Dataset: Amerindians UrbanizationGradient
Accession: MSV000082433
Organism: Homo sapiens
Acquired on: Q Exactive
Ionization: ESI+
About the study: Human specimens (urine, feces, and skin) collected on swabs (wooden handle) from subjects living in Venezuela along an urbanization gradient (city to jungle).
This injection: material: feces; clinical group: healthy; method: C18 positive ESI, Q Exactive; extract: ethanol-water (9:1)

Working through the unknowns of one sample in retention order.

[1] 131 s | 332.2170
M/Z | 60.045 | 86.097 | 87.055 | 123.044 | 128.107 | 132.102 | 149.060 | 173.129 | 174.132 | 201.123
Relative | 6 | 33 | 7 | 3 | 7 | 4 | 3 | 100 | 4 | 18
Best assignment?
[M+H]+ of C15H29N3O5; a weak lead is Ser-Ile-Leu, CCC(C)C(NC(=O)C(N)CO)C(=O)NC(CC(C)C)C(=O)O or something close to it. Likely class: Carboxylic acids and derivatives.
Ranked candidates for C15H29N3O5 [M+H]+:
  Ser-Ile-Ile, CCC(C)C(NC(=O)C(NC(=O)C(N)CO)C(C)CC)C(=O)O: 0.16
  Ser-Ile-Leu, CCC(C)C(NC(=O)C(N)CO)C(=O)NC(CC(C)C)C(=O)O: 0.10
  Ser-Leu-Leu, CC(C)CC(NC(=O)C(CC(C)C)NC(=O)C(N)CO)C(=O)O: 0.04
  Ser-Leu-Ile, CCC(C)C(NC(=O)C(CC(C)C)NC(=O)C(N)CO)C(=O)O: 0.04
  none of these: 0.66
Peaks:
  201.123 C9H17N2O3+ (loss of C6H13NO2)
  173.129 C8H17N2O2+ (loss of C7H13NO3)
  128.107 C7H14NO+
  87.055 C3H7N2O+
  86.097 C5H12N+
  60.045 C2H6NO+

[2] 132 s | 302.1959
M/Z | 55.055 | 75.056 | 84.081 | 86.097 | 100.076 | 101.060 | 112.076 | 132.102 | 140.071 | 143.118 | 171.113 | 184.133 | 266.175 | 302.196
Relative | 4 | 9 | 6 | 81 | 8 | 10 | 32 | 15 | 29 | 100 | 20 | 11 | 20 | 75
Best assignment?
Tentative composition C15H28NO5+. A better scan would help confirm this.
Peaks:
  302.196 C15H28NO5+ precursor
  266.175 C15H24NO3+ (loss of 2 H2O)
  184.133 C10H18NO2+ (loss of C5H10O3)
  140.071 C7H10NO2+ (loss of C8H18O3)
  132.102 C6H14NO2+ (loss of C9H14O3)
  112.076 C6H10NO+ (loss of C9H18O4)
  101.060 C5H9O2+
  100.076 C5H10NO+
  86.097 C5H12N+
  84.081 C5H10N+
  55.055 C4H7+

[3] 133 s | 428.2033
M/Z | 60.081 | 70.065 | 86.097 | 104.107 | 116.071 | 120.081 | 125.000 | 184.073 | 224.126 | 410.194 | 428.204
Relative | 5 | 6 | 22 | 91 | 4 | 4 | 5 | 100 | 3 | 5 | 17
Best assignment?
Likely the lipid LPC 9:1;O2 (C17H34NO9P, [M+H]+).
Peaks:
  428.204 C17H35NO9P+ precursor
  410.194 C17H33NO8P+ (loss of H2O)
  184.073 C5H15NO4P+
  125.000 C2H6O4P+
  116.071 C5H10NO2+
  104.107 C5H14NO+
  86.097 C5H12N+
  70.065 C4H8N+
  60.081 C3H10N+

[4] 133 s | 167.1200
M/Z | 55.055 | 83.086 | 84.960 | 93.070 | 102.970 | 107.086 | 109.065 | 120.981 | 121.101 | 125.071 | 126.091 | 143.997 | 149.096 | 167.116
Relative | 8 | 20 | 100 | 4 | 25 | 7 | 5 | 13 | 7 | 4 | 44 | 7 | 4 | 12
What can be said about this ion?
Tentative composition C9H15N2O+. Some main peaks are unassigned, so the spectrum may be mixed.

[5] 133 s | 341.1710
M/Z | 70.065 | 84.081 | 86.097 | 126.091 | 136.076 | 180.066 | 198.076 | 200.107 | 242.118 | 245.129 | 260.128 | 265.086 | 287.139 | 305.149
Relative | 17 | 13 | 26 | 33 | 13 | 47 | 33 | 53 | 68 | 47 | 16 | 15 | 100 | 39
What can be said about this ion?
Likely formula C16H24N2O6 ([M+H]+, ion C16H25N2O6+).
Peaks:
  305.149 C16H21N2O4+ (loss of 2 H2O)
  287.139 C16H19N2O3+ (loss of 3 H2O)
  260.128 C15H18NO3+ (loss of CH7NO3)
  245.129 C14H17N2O2+ (loss of C2H8O4)
  242.118 C15H16NO2+ (loss of CH9NO4)
  200.107 C13H14NO+ (loss of C3H11NO5)
  198.076 C9H12NO4+ (loss of C7H13NO2)
  180.066 C9H10NO3+ (loss of C7H15NO3)
  136.076 C8H10NO+
  126.091 C7H12NO+
  86.097 C5H12N+
  84.081 C5H10N+
  70.065 C4H8N+

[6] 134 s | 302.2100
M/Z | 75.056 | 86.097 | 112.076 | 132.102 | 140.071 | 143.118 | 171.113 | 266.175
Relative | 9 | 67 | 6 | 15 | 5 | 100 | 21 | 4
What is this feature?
Small ions: 132.102 C6H14NO2+, 112.076 C6H10NO+, 86.097 C5H12N+, 75.056 C2H7N2O+.

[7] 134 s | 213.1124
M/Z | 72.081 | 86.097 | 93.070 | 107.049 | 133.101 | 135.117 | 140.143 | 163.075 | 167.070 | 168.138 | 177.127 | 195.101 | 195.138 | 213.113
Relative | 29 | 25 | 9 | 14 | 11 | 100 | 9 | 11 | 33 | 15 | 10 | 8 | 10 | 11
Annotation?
Mass differences fit C2H6O to 167.070. Small ions: 135.117 C10H15+, 133.101 C10H13+, 107.049 C7H7O+, 93.070 C7H9+, 72.081 C4H10N+.

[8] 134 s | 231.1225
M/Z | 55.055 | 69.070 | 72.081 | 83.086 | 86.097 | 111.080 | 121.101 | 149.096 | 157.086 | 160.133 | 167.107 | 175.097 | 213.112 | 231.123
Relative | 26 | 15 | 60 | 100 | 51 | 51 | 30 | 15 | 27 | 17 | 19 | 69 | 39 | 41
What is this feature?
Mass differences fit H2O to 213.112, CH2O2 + H2O to 167.107, C6H10O5 to 69.070. Small ions: 157.086 C8H13O3+, 121.101 C9H13+, 111.080 C7H11O+, 86.097 C5H12N+, 83.086 C6H11+, 72.081 C4H10N+, 69.070 C5H9+, 55.055 C4H7+.

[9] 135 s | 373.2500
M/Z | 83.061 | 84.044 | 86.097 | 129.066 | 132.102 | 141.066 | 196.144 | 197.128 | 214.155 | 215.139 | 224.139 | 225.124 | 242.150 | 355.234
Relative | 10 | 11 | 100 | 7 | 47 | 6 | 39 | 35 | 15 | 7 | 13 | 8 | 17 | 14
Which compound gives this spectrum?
Tentative composition C22H33N2O3+.
Peaks:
  225.124 C11H17N2O3+ (loss of C11H16)
  215.139 C10H19N2O3+ (loss of C12H14)
  197.128 C10H17N2O2+ (loss of C12H16O)
  141.066 C6H9N2O2+
  132.102 C6H14NO2+
  129.066 C5H9N2O2+
  86.097 C5H12N+
  84.044 C4H6NO+
  83.061 C4H7N2+

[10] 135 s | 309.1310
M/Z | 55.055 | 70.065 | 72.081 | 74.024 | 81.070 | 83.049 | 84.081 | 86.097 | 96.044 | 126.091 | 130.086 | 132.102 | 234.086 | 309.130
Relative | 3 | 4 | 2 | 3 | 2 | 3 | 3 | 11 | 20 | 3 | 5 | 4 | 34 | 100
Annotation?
Small ions: 132.102 C6H14NO2+, 130.086 C6H12NO2+, 126.091 C7H12NO+, 96.044 C5H6NO+, 86.097 C5H12N+, 84.081 C5H10N+, 83.049 C5H7O+, 81.070 C6H9+, 74.024 C2H4NO2+, 72.081 C4H10N+, 70.065 C4H8N+, 55.055 C4H7+.

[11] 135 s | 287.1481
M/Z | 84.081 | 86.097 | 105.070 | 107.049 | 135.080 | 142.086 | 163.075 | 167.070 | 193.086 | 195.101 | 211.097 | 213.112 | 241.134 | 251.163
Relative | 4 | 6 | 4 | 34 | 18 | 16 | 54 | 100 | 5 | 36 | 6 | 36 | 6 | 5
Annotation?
[M+H]+ of C14H22O6; best candidate, uncertain: COc1cc(CCCO)cc(OC)c1OC(CO)CO. Likely class: Benzene and substituted derivatives.
Ranked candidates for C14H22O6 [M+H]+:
  COc1cc(CCCO)cc(OC)c1OC(CO)CO: 0.65
  none of these: 0.35
Peaks:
  213.112 C11H17O4+ (loss of C3H6O2)
  211.097 C11H15O4+ (loss of C3H8O2)
  195.101 C11H15O3+ (loss of C3H8O3)
  193.086 C11H13O3+ (loss of C3H10O3)
  167.070 C9H11O3+ (loss of C5H12O3)
  135.080 C9H11O+ (loss of C5H12O5)
  107.049 C7H7O+ (loss of C7H16O5)
  105.070 C8H9+ (loss of C6H14O6)

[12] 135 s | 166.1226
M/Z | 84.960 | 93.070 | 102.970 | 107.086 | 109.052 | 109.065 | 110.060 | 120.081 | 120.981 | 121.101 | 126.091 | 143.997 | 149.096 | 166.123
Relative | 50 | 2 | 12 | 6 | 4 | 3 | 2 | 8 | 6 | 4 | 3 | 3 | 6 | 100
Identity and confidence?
Composition C10H16NO+; not identified further.

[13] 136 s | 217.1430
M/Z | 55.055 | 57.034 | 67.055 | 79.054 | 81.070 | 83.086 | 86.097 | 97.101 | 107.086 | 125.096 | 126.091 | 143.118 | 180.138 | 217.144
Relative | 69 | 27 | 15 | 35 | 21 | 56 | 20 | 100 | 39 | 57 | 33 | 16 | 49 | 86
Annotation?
Small ions: 143.118 C7H15N2O+, 125.096 C8H13O+, 97.101 C7H13+, 86.097 C5H12N+, 83.086 C6H11+, 81.070 C6H9+, 67.055 C5H7+, 57.034 C3H5O+, 55.055 C4H7+.

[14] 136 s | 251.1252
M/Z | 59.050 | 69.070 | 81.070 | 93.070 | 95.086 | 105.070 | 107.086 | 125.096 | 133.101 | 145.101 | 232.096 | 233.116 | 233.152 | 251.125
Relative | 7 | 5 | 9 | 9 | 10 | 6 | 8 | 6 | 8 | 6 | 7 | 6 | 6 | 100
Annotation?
Tentatively the lipid FA 12:2;O2 (C12H20O4, [M+Na]+).
Peaks:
  251.125 C12H20NaO4+ precursor
  145.101 C11H13+ (loss of CH7NaO4)
  133.101 C10H13+ (loss of C2H7NaO4)
  125.096 C8H13O+ (loss of C4H7NaO3)
  107.086 C8H11+ (loss of C4H9NaO4)
  105.070 C8H9+ (loss of C4H11NaO4)
  95.086 C7H11+ (loss of C5H9NaO4)
  93.070 C7H9+ (loss of C5H11NaO4)
  81.070 C6H9+ (loss of C6H11NaO4)
  69.070 C5H9+ (loss of C7H11NaO4)
  59.050 C3H7O+ (loss of C9H13NaO3)

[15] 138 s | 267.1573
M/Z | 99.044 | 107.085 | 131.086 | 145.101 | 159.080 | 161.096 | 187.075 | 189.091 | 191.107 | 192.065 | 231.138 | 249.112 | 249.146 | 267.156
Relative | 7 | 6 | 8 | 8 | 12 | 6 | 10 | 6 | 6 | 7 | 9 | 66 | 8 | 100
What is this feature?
Mass differences fit H2O to 249.146. Small ions: 145.101 C11H13+, 131.086 C10H11+, 107.085 C8H11+, 99.044 C5H7O2+.

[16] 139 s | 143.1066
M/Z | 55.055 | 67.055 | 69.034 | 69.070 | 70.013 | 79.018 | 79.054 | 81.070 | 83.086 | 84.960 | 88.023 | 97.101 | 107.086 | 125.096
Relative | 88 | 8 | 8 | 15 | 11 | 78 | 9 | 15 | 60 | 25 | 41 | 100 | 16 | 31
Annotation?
Likely formula C8H14O2 ([M+H]+, ion C8H15O2+).
Peaks:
  125.096 C8H13O+ (loss of H2O)
  107.086 C8H11+ (loss of 2 H2O)
  97.101 C7H13+ (loss of CH2O2)
  83.086 C6H11+ (loss of C2H4O2)
  81.070 C6H9+ (loss of C2H6O2)
  79.054 C6H7+ (loss of C2H8O2)
  69.070 C5H9+ (loss of C3H6O2)
  69.034 C4H5O+ (loss of C4H10O)
  67.055 C5H7+ (loss of C3H8O2)
  55.055 C4H7+ (loss of C4H8O2)

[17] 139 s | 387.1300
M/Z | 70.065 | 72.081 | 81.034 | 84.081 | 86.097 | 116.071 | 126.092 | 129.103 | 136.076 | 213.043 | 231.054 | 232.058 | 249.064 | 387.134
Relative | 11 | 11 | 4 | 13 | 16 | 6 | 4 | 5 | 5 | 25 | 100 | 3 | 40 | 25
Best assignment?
Small ions: 136.076 C8H10NO+, 129.103 C6H13N2O+, 116.071 C5H10NO2+, 86.097 C5H12N+, 84.081 C5H10N+, 72.081 C4H10N+, 70.065 C4H8N+.

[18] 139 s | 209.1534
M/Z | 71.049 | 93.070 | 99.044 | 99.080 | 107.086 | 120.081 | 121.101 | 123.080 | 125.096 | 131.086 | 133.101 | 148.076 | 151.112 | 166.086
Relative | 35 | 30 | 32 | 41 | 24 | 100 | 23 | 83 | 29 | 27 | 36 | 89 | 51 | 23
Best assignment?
Small ions: 151.112 C10H15O+, 133.101 C10H13+, 125.096 C8H13O+, 123.080 C8H11O+, 121.101 C9H13+, 107.086 C8H11+, 99.080 C6H11O+, 99.044 C5H7O2+, 93.070 C7H9+, 71.049 C4H7O+.

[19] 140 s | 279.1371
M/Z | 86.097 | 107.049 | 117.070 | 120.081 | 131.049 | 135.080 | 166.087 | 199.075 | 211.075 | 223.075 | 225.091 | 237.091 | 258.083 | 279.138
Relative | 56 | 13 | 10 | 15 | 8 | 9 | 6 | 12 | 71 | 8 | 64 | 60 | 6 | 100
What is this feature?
Mass differences fit C3H6 to 237.091, C4H8 to 223.075, C5H8 to 211.075. Candidate ion formulas, none certain: C11H23N2O4S+ 0.50. The first would be C11H22N2O4S as [M+H]+. If C11H23N2O4S+: fragment formulas: 237.091 C8H17N2O4S+, 225.091 C7H17N2O4S+, 223.075 C7H15N2O4S+, 211.075 C6H15N2O4S+, 199.075 C5H15N2O4S+, 166.087 C9H12NO2+, 135.080 C9H11O+, 131.049 C9H7O+, 120.081 C8H10N+, 117.070 C9H9+, 107.049 C7H7O+, 86.097 C5H12N+.

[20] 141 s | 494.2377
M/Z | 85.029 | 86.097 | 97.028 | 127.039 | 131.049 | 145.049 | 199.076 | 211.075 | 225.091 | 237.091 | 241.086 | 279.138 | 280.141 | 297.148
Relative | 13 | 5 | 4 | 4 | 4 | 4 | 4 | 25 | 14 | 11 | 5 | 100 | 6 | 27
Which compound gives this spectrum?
Likely formula C25H32O9 ([M+NH4]+, ion C25H36NO9+). Some main peaks are unassigned, so the spectrum may be mixed.

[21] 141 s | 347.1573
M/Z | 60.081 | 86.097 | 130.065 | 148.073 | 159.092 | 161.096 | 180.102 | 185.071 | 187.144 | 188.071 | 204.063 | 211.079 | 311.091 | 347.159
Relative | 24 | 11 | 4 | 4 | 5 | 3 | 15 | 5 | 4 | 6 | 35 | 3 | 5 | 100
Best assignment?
Tentative composition C16H24N2NaO5+. This ion alone may not settle the call.
Peaks:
  347.159 C16H24N2NaO5+ precursor
  204.063 C9H11NNaO3+ (loss of C7H13NO2)
  188.071 C11H10NO2+ (loss of C5H14NNaO3)
  187.144 C9H19N2O2+ (loss of C7H5NaO3)
  185.071 C11H9N2O+ (loss of C5H15NaO4)
  180.102 C10H14NO2+ (loss of C6H10NNaO3)
  161.096 C11H13O+ (loss of C5H11N2NaO4)
  159.092 C10H11N2+ (loss of C6H13NaO5)
  148.073 C7H11NNaO+ (loss of C9H13NO4)
  130.065 C9H8N+
  86.097 C5H12N+
  60.081 C3H10N+

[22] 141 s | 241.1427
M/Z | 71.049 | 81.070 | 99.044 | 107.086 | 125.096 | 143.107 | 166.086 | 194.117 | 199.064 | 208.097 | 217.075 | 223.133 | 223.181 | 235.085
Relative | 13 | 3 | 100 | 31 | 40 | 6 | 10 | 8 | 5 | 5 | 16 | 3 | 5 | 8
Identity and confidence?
Likely formula C13H20O4 ([M+H]+, ion C13H21O4+).
Ranked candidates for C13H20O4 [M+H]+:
  6,6-dimethylundecane-2,5,7,10-tetrone, CC(=O)CCC(=O)C(C)(C)C(=O)CCC(C)=O (in silico): 0.13
  tridecane-2,5,9,12-tetrone, CC(=O)CCC(=O)CCCC(=O)CCC(C)=O: 0.08
  CC12CCC3(OO1)C(C)(C)CCC(=O)C3(C)O2: 0.03
  none of these: 0.76
Peaks:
  143.107 C8H15O2+ (loss of C5H6O2)
  125.096 C8H13O+ (loss of C5H8O3)
  107.086 C8H11+ (loss of C5H10O4)
  99.044 C5H7O2+ (loss of C8H14O2)
  71.049 C4H7O+ (loss of C9H14O3)

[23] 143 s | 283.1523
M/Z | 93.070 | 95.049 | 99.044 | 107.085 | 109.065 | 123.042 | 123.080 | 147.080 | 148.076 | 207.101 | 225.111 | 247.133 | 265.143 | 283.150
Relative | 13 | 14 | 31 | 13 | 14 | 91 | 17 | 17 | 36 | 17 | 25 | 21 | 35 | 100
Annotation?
Mass differences fit H2O to 265.143. Small ions: 109.065 C7H9O+, 107.085 C8H11+, 99.044 C5H7O2+, 95.049 C6H7O+, 93.070 C7H9+.

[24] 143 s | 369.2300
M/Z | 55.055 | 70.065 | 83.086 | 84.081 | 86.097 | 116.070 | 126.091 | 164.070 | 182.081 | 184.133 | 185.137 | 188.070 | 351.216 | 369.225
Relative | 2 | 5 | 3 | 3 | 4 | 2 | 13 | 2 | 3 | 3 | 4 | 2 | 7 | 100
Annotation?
Small ions: 126.091 C7H12NO+, 116.070 C5H10NO2+, 86.097 C5H12N+, 84.081 C5H10N+, 83.086 C6H11+, 70.065 C4H8N+, 55.055 C4H7+.

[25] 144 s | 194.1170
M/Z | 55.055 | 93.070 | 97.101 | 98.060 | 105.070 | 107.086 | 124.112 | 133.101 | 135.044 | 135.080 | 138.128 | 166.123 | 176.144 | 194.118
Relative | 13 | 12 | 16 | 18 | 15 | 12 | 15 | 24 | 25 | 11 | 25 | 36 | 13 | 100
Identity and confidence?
Tentative composition C11H16NO2+.
Peaks:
  194.118 C11H16NO2+ precursor
  166.123 C10H16NO+ (loss of CO)
  138.128 C9H16N+ (loss of C2O2)
  135.080 C9H11O+ (loss of C2H5NO)
  135.044 C8H7O2+ (loss of C3H9N)
  133.101 C10H13+ (loss of CH3NO2)
  124.112 C8H14N+ (loss of C3H2O2)
  107.086 C8H11+ (loss of C3H5NO2)
  105.070 C8H9+ (loss of C3H7NO2)
  98.060 C5H8NO+ (loss of C6H8O)
  97.101 C7H13+ (loss of C4H3NO2)
  93.070 C7H9+ (loss of C4H7NO2)
  55.055 C4H7+ (loss of C7H9NO2)

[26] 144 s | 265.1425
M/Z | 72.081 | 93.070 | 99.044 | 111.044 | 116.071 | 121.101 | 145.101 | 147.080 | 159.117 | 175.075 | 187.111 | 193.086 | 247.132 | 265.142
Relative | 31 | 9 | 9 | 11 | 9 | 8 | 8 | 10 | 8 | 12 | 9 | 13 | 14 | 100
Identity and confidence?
Mass differences fit H2O to 247.132. Small ions: 159.117 C12H15+, 145.101 C11H13+, 121.101 C9H13+, 116.071 C5H10NO2+, 111.044 C6H7O2+, 99.044 C5H7O2+, 93.070 C7H9+, 72.081 C4H10N+.

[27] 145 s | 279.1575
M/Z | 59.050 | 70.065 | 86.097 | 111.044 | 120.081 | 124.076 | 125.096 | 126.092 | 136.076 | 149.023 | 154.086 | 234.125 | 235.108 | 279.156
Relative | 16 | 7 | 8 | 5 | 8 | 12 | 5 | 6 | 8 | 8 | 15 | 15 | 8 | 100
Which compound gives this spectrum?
Small ions: 126.092 C7H12NO+, 120.081 C8H10N+, 111.044 C6H7O2+, 86.097 C5H12N+, 70.065 C4H8N+, 59.050 C3H7O+. Candidate ion formulas, none certain: C10H24N4O3P+ 0.11.

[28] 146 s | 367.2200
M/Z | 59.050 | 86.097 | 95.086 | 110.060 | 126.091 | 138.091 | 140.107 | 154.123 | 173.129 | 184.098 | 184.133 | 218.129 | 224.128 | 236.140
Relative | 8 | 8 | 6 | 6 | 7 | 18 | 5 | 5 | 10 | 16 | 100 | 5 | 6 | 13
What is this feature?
Small ions: 173.129 C8H17N2O2+, 154.123 C9H16NO+, 140.107 C8H14NO+, 138.091 C8H12NO+, 126.091 C7H12NO+, 110.060 C6H8NO+, 95.086 C7H11+, 86.097 C5H12N+, 59.050 C3H7O+.

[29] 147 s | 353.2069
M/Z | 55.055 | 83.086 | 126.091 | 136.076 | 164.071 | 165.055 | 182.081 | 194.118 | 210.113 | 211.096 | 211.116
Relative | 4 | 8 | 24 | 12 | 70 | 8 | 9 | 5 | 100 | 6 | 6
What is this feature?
Tentative composition C18H29N2O5+. A better scan would help confirm this.
Peaks:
  211.096 C11H15O4+ (loss of C7H14N2O)
  210.113 C11H16NO3+ (loss of C7H13NO2)
  194.118 C11H16NO2+ (loss of C7H13NO3)
  182.081 C9H12NO3+ (loss of C9H17NO2)
  165.055 C9H9O3+ (loss of C9H20N2O2)
  164.071 C9H10NO2+ (loss of C9H19NO3)
  136.076 C8H10NO+
  126.091 C7H12NO+
  83.086 C6H11+
  55.055 C4H7+
